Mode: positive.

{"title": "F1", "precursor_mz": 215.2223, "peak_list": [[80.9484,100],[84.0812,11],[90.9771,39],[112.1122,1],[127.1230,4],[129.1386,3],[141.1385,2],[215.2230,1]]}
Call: Tentative composition C11H27N4+. This scan alone may not settle the call. Much of the strong signal is not assigned to this ion. Elutes at 0.6 min.

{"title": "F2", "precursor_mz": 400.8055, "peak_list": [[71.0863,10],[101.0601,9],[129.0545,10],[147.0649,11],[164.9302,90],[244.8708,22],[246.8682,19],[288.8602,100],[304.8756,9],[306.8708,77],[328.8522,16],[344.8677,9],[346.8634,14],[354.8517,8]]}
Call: Reads as inorganic or metal-containing ion. Elutes at 0.8 min.

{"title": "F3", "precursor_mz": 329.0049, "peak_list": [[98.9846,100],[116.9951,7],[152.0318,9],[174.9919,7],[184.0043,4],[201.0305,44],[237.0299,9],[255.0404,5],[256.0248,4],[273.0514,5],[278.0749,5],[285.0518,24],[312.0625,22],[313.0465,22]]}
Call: Tentative composition C9H19Cl3O4P+. What was isolated is the M+2 isotope of that ion. Elutes at 0.9 min.

{"title": "F4", "precursor_mz": 218.9191, "peak_list": [[62.9825,1],[80.9484,8],[82.9455,100,"CHCl2+ (C2F3NaO2 lost)"],[86.9936,1],[90.9771,36],[91.9804,1],[159.0505,16],[177.0611,8]]}
Call: Tentative composition C3HCl2F3NaO2+. Elutes at 0.6 min.
Ranked candidates for C3HCl2F3O2 [M+Na]+: dichloromethyl 2,2,2-trifluoroacetate, O=C(OC(Cl)Cl)C(F)(F)F (0.36); other (0.64)

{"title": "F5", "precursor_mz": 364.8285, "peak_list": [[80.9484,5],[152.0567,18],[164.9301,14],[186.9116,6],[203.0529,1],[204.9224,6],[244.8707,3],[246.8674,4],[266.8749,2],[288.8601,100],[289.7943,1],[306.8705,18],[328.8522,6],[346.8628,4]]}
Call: Reads as inorganic or metal-containing ion. Elutes at 0.7 min.

{"title": "F6", "z": "1+", "precursor_mz": 241.2162, "peak_list": [[57.0707,46,"C4H9+ (C11H20O2 lost)"],[69.0707,65,"C5H9+ (C10H20O2 lost)"],[81.0705,55,"C6H9+ (C9H20O2 lost)"],[83.0862,67,"C6H11+ (C9H18O2 lost)"],[95.0862,57,"C7H11+ (C8H18O2 lost)"],[97.1015,48,"C7H13+ (C8H16O2 lost)"],[109.1017,62,"C8H13+ (C7H16O2 lost)"],[121.1013,45,"C9H13+ (C6H16O2 lost)"],[208.8837,54],[211.9408,39],[226.8953,41],[231.8996,89],[236.8776,100],[241.2160,53,"C15H29O2+ (precursor)"]]}
Call: Composition C15H29O2+; not identified further. Elutes at 1.2 min.

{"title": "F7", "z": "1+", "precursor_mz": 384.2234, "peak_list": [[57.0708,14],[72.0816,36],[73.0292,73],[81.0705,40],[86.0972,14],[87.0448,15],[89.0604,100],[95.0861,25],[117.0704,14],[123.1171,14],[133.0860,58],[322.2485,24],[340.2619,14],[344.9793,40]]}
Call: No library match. Formula candidates: C16H34NO9+ 0.67. Assuming C16H34NO9+: fragment formulas: 133.0860 C6H13O3+, 123.1171 C9H15+, 117.0704 C9H9+, 95.0861 C7H11+, 89.0604 C4H9O2+, 87.0448 C4H7O2+, 81.0705 C6H9+, 73.0292 C3H5O2+, 57.0708 C4H9+. Elutes at 3.0 min.

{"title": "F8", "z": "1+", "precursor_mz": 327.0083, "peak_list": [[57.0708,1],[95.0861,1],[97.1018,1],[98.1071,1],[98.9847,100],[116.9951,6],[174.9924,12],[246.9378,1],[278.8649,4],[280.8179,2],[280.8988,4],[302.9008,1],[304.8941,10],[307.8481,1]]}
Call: Composition C9H19Cl3O4P+; not identified further. Elutes at 1.7 min.

{"title": "F9", "z": "1+", "precursor_mz": 241.2164, "peak_list": [[57.0708,49,"C4H9+ (C11H20O2 lost)"],[69.0706,65,"C5H9+ (C10H20O2 lost)"],[81.0705,53,"C6H9+ (C9H20O2 lost)"],[83.0862,61,"C6H11+ (C9H18O2 lost)"],[95.0861,65,"C7H11+ (C8H18O2 lost)"],[97.1016,49,"C7H13+ (C8H16O2 lost)"],[109.1017,50,"C8H13+ (C7H16O2 lost)"],[123.1171,31,"C9H15+ (C6H14O2 lost)"],[208.8837,58],[212.9321,32],[226.8942,44],[231.8995,96],[236.8780,100],[241.2159,44,"C15H29O2+ (precursor)"]]}
Call: Composition C15H29O2+; not identified further. Elutes at 1.8 min.

{"title": "F10", "precursor_mz": 360.2385, "peak_list": [[70.0660,18,"C4H8N+"],[72.0816,42,"C4H10N+"],[81.0706,24,"C6H9+"],[86.0971,100,"C5H12N+"],[102.0919,22,"C5H12NO+"],[116.1073,57,"C6H14NO+"],[123.1171,59,"C9H15+"],[132.1021,32,"C6H14NO2+"],[143.0943,18],[146.0986,18],[183.1131,51],[201.1235,56],[202.1077,36,"C9H16NO4+ (C9H18O2 lost)"],[216.1230,19,"C10H18NO4+ (C8H16O2 lost)"]]}
Call: Likely formula C18H33NO6 ([M+H]+, ion C18H34NO6+). This scan alone may not settle the call. Elutes at 2.7 min.

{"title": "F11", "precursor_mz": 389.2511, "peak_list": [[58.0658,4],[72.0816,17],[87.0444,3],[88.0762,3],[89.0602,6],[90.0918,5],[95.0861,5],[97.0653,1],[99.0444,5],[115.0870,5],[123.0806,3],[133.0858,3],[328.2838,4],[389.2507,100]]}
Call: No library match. Formula candidates: C16H33N6O5+ 0.37. Low-mass fragments fit 123.0806 C8H11O+, 115.0870 C5H11N2O+, 99.0444 C5H7O2+, 97.0653 C6H9O+, 95.0861 C7H11+, 90.0918 C4H12NO+, 89.0602 C4H9O2+, 88.0762 C4H10NO+, 87.0444 C4H7O2+, 72.0816 C4H10N+, 58.0658 C3H8N+. Possible markers: 89.0602 (polyethylene glycol unit). Elutes at 3.4 min.

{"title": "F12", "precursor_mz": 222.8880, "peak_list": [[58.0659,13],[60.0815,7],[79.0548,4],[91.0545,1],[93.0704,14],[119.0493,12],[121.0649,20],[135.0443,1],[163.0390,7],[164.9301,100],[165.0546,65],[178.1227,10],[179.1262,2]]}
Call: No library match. No formula scored well. Elutes at 0.7 min.

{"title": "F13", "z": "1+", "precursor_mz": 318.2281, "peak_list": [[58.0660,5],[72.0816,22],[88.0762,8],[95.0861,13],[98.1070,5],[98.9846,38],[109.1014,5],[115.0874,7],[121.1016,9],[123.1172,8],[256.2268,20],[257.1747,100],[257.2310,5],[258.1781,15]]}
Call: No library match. No formula scored well. Low-mass fragments fit 123.1172 C9H15+, 115.0874 C5H11N2O+, 95.0861 C7H11+, 88.0762 C4H10NO+, 72.0816 C4H10N+. Elutes at 3.2 min.

{"title": "F14", "z": "1+", "precursor_mz": 274.2022, "peak_list": [[58.0659,4],[72.0815,100,"C4H10N+"],[73.0849,3],[81.0706,3],[86.0606,4,"C4H8NO+ (C10H20O3 lost)"],[90.0919,16,"C4H12NO+ (C10H16O3 lost)"],[139.1120,3],[213.1114,5],[214.1802,5,"C12H24NO2+ (C2H4O2 lost)"],[226.8942,3],[229.1435,57,"C12H21O4+ (C2H7N lost)"],[229.9288,3],[230.1469,8],[274.2029,30,"C14H28NO4+ (precursor)"]]}
Call: Tentative composition C14H28NO4+. Elutes at 2.9 min.

{"title": "F15", "z": "1+", "precursor_mz": 474.2567, "peak_list": [[67.8824,32],[70.0659,37,"C4H8N+"],[72.0816,12,"C4H10N+"],[84.0814,12,"C5H10N+"],[86.0971,32,"C5H12N+"],[98.1062,10],[129.1029,16,"C6H13N2O+"],[136.0760,43,"C8H10NO+"],[139.0865,8,"C7H11N2O+"],[157.0972,9,"C7H13N2O2+"],[183.1131,10,"C9H15N2O2+"],[185.0923,23,"C8H13N2O3+"],[187.1079,100,"C8H15N2O3+"],[274.1396,10,"C11H20N3O5+"]]}
Call: Likely formula C20H35N5O8 ([M+H]+, ion C20H36N5O8+). This scan alone may not settle the call. Elutes at 2.5 min.

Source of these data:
Sample origin: Mus musculus
Mass spectrometer: Q Exactive Plus
Study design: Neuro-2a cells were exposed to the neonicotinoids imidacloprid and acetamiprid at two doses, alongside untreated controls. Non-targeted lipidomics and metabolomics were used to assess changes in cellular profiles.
Strain: Neuro-2a
Material: cells
Treatment: imidacloprid
Project: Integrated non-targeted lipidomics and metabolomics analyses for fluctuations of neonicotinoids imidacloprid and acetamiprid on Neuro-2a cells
